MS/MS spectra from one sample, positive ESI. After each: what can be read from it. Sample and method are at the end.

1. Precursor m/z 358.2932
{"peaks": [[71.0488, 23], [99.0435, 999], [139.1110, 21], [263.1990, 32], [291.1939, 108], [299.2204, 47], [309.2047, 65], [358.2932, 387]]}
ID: C20H40NO4+; most likely C20H40NO4 as [M]+. No structure assigned. Confidence 0.72. Retention 9.6 min.
Chance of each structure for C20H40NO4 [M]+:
  CCCCCCCCCCCC(=O)OC(CC[N+](C)(C)C)CC(=O)O (in silico) (13%)
  not listed (87%)
Peaks:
  358.2932: C20H40NO4+ precursor
  299.2204: C17H31O4+ (C3H9N lost)
  99.0435: C5H7O2+

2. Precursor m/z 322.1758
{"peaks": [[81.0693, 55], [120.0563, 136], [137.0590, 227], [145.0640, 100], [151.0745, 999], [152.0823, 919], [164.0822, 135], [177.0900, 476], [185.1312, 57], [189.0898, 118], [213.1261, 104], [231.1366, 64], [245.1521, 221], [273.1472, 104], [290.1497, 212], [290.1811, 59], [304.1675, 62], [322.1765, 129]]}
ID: Losses from the precursor: CH4O to 290.1497. Low-mass fragments fit 151.0745 C9H11O2+, 137.0590 C8H9O2+, 81.0693 C6H9+. Formula: undetermined. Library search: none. Retention 9.7 min.

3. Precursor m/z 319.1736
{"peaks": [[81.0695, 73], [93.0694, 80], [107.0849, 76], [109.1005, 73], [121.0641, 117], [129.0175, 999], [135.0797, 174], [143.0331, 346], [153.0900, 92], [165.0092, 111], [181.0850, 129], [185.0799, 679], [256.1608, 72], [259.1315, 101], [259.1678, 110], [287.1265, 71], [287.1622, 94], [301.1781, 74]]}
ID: C15H27O7+; most likely C15H26O7 as [M+H]+. No structure assigned. Confidence 0.74. Retention 9.2 min.
Peaks:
  185.0799: C9H13O4+
  153.0900: C9H13O2+
  143.0331: C6H7O4+
  135.0797: C9H11O+
  129.0175: C5H5O4+
  121.0641: C8H9O+
  109.1005: C8H13+
  107.0849: C8H11+
  93.0694: C7H9+
  81.0695: C6H9+

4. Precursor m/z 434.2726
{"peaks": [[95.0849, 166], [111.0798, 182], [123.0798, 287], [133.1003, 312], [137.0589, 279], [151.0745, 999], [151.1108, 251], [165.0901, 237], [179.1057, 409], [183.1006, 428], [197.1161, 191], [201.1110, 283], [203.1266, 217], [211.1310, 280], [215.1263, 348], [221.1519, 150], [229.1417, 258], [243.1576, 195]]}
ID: Tentative composition C21H40NO8+. Confidence 0.72. Retention 9.8 min.
Peaks:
  243.1576: C13H23O4+
  229.1417: C12H21O4+
  221.1519: C14H21O2+
  215.1263: C11H19O4+
  211.1310: C12H19O3+
  203.1266: C10H19O4+
  201.1110: C10H17O4+
  197.1161: C11H17O3+
  183.1006: C10H15O3+
  179.1057: C11H15O2+
  165.0901: C10H13O2+
  151.1108: C10H15O+
  151.0745: C9H11O2+
  137.0589: C8H9O2+
  133.1003: C10H13+
  123.0798: C8H11O+
  111.0798: C7H11O+
  95.0849: C7H11+

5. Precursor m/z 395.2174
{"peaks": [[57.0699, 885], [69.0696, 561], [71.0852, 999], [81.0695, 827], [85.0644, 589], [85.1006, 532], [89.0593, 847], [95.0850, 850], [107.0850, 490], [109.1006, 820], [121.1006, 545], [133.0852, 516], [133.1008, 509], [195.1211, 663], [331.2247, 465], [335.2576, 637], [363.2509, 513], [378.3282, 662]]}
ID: Low-mass fragments fit 133.1008 C10H13+, 133.0852 C6H13O3+, 121.1006 C9H13+, 109.1006 C8H13+, 107.0850 C8H11+, 95.0850 C7H11+, 89.0593 C4H9O2+, 85.1006 C6H13+, 85.0644 C5H9O+, 81.0695 C6H9+, 71.0852 C5H11+, 69.0696 C5H9+, 57.0699 C4H9+. Formula candidates: C18H36O7P+, score 0.30. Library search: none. Retention 10.6 min.

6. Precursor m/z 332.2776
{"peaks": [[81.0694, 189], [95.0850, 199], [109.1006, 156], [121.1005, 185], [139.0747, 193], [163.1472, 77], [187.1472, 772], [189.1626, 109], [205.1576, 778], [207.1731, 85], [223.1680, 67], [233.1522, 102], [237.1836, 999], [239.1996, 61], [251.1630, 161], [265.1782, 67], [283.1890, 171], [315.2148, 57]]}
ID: C18H38NO4+; most likely C18H34O4 as [M+NH4]+. No structure assigned. Some main peaks are unassigned, so the spectrum may be mixed. Retention 9.4 min.

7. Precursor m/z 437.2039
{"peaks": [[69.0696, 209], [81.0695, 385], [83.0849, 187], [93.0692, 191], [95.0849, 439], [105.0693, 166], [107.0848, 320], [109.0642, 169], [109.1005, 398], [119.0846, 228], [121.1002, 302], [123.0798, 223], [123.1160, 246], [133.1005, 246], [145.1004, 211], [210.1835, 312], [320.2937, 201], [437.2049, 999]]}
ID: [M+K]+ of C18H39O7P, probably Tri(butoxyethyl)phosphate, CCCCOCCOP(=O)(OCCOCCCC)OCCOCCCC. Another ion of the same compound would help confirm this. Confidence 0.71. Retention 10.1 min.
Peaks:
  437.2049: C18H39KO7P+ precursor
  145.1004: C11H13+
  133.1005: C10H13+
  123.1160: C9H15+
  123.0798: C8H11O+
  121.1002: C9H13+
  119.0846: C9H11+
  109.1005: C8H13+
  109.0642: C7H9O+
  107.0848: C8H11+
  105.0693: C8H9+
  95.0849: C7H11+
  93.0692: C7H9+
  83.0849: C6H11+
  81.0695: C6H9+
  69.0696: C5H9+

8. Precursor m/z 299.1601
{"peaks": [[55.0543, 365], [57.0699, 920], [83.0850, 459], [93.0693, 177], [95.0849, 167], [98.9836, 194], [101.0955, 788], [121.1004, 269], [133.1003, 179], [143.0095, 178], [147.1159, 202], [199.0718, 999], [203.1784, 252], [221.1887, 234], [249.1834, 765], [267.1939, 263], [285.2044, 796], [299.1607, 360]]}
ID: Likely Bis(2-butoxyethyl) hydrogen phosphate, CCCCOCCOP(=O)(O)OCCOCCCC or a close isomer (C12H27O6P, [M+H]+). Confidence 0.86. Retention 10.1 min.
Chance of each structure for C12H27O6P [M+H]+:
  Bis(2-butoxyethyl) hydrogen phosphate, CCCCOCCOP(=O)(O)OCCOCCCC (49%)
  bis[2-(2-methylpropoxy)ethyl] hydrogen phosphate, CC(C)COCCOP(=O)(O)OCCOCC(C)C (3%)
  not listed (48%)
Peaks:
  299.1607: C12H28O6P+ precursor
  199.0718: C6H16O5P+
  147.1159: C11H15+
  143.0095: C2H8O5P+
  133.1003: C10H13+
  121.1004: C9H13+
  101.0955: C6H13O+
  98.9836: H4O4P+
  95.0849: C7H11+
  93.0693: C7H9+
  83.0850: C6H11+
  57.0699: C4H9+
  55.0543: C4H7+

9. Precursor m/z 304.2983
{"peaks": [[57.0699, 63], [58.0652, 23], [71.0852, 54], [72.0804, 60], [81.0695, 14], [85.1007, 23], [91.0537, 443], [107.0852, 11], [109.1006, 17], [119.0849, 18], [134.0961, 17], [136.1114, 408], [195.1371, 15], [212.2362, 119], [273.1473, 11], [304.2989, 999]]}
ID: C21H38N+; most likely C21H38N as [M]+. No structure assigned. Confidence 0.88. Retention 9.6 min.
Chance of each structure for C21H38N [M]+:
  Benzododecinium, CCCCCCCCCCCC[N+](C)(C)Cc1ccccc1 (30%)
  benzyl-dodecan-2-yl-dimethylazanium, CCCCCCCCCCC(C)[N+](C)(C)Cc1ccccc1 (5%)
  not listed (65%)
Peaks:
  304.2989: C21H38N+ precursor
  212.2362: C14H30N+ (C7H8 lost)
  136.1114: C9H14N+
  91.0537: C7H7+
  85.1007: C6H13+
  72.0804: C4H10N+
  71.0852: C5H11+
  58.0652: C3H8N+
  57.0699: C4H9+

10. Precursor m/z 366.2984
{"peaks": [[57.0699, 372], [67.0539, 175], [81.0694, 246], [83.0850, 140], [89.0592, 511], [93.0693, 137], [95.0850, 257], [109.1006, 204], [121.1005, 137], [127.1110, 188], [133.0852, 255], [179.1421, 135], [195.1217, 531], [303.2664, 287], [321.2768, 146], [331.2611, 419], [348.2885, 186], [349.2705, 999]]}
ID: Ion formula C22H40NO3+; adduct and structure open. Confidence 1.00. Retention 10.2 min.
Peaks:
  348.2885: C22H38NO2+ (H2O lost)
  331.2611: C22H35O2+ (H2O + NH3 lost)
  321.2768: C21H37O2+ (CH3NO lost)
  303.2664: C21H35O+ (CH5NO2 lost)
  179.1421: C12H19O+
  127.1110: C8H15O+
  121.1005: C9H13+
  109.1006: C8H13+
  95.0850: C7H11+
  93.0693: C7H9+
  83.0850: C6H11+
  81.0694: C6H9+
  67.0539: C5H7+
  57.0699: C4H9+

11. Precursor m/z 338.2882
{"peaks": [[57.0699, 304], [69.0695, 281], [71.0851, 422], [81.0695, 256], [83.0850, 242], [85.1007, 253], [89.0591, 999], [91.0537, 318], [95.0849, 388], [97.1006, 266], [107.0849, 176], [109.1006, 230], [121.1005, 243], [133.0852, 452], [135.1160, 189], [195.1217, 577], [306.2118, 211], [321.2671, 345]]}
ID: [M+NH4]+ of C17H36O5; a weak lead is 2-[2-[2-(2-nonoxyethoxy)ethoxy]ethoxy]ethanol, CCCCCCCCCOCCOCCOCCOCCO or something close to it. Confidence 0.50. Retention 9.6 min.
Chance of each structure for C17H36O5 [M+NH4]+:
  2-[2-[2-(2-nonoxyethoxy)ethoxy]ethoxy]ethanol, CCCCCCCCCOCCOCCOCCOCCO (34%)
  not listed (66%)
Peaks:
  195.1217: C8H19O5+
  135.1160: C10H15+
  121.1005: C9H13+
  109.1006: C8H13+
  107.0849: C8H11+
  97.1006: C7H13+
  95.0849: C7H11+
  91.0537: C7H7+
  85.1007: C6H13+
  83.0850: C6H11+
  81.0695: C6H9+
  71.0851: C5H11+
  69.0695: C5H9+
  57.0699: C4H9+

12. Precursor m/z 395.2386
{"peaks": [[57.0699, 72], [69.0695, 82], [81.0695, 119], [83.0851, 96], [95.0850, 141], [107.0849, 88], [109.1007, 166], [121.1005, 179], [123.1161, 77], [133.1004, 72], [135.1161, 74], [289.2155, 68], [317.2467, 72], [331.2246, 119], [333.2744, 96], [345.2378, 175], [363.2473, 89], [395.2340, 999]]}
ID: Low-mass fragments fit 135.1161 C10H15+, 133.1004 C10H13+, 123.1161 C9H15+, 121.1005 C9H13+, 109.1007 C8H13+, 107.0849 C8H11+, 95.0850 C7H11+, 83.0851 C6H11+, 81.0695 C6H9+, 69.0695 C5H9+, 57.0699 C4H9+. Formula: undetermined. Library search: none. Retention 10.5 min.

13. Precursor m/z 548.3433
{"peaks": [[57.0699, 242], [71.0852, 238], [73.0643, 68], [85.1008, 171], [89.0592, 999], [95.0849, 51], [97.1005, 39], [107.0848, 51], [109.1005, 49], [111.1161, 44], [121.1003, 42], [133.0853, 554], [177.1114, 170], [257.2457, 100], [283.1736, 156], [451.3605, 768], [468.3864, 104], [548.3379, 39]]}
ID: [M+NH4]+ of C24H50O10S; a weak lead is CCCCCCCCCCCCOCCOCCOCCOCCOCCOCCOS(=O)(=O)O or something close to it. Confidence 0.67. Retention 10.0 min.
Chance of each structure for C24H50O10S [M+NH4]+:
  CCCCCCCCCCCCOCCOCCOCCOCCOCCOCCOS(=O)(=O)O (67%)
  not listed (33%)
Peaks:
  548.3379: C24H54NO10S+ precursor
  451.3605: C24H51O7+ (H3NO3S lost)
  283.1736: C12H27O7+
  257.2457: C16H33O2+
  177.1114: C8H17O4+
  133.0853: C6H13O3+
  121.1003: C9H13+
  111.1161: C8H15+
  109.1005: C8H13+
  107.0848: C8H11+
  95.0849: C7H11+
  89.0592: C4H9O2+
  85.1008: C6H13+
  73.0643: C4H9O+
  71.0852: C5H11+
  57.0699: C4H9+

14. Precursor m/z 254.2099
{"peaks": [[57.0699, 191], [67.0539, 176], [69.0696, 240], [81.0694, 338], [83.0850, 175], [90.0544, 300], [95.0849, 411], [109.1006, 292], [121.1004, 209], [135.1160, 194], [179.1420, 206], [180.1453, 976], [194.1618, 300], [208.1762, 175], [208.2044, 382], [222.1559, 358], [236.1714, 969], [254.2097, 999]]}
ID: Ion formula C15H28NO2+; adduct and structure open. Confidence 1.00. Retention 9.5 min.
Peaks:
  254.2097: C15H28NO2+ precursor
  208.2044: C14H26N+ (CH2O2 lost)
  179.1420: C12H19O+ (C3H9NO lost)
  135.1160: C10H15+
  121.1004: C9H13+
  109.1006: C8H13+
  95.0849: C7H11+
  90.0544: C3H8NO2+
  83.0850: C6H11+
  81.0694: C6H9+
  69.0696: C5H9+
  67.0539: C5H7+
  57.0699: C4H9+

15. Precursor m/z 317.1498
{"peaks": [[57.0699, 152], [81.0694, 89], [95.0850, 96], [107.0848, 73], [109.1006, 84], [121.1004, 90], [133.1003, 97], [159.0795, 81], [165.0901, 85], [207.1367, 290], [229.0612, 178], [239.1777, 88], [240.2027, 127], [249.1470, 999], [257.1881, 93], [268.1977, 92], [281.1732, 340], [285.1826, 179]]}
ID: Losses from the precursor: HCl to 281.1732. Low-mass fragments fit 165.0901 C10H13O2+, 133.1003 C10H13+, 121.1004 C9H13+, 109.1006 C8H13+, 107.0848 C8H11+, 95.0850 C7H11+, 81.0694 C6H9+, 57.0699 C4H9+. Formula: undetermined. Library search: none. Retention 10.3 min.

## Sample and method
Source given for the study: environmental samples
Extract: PPL solid-phase extraction
Material: algae extract 5% in marine DOM
Method: laboratory 30
Dataset: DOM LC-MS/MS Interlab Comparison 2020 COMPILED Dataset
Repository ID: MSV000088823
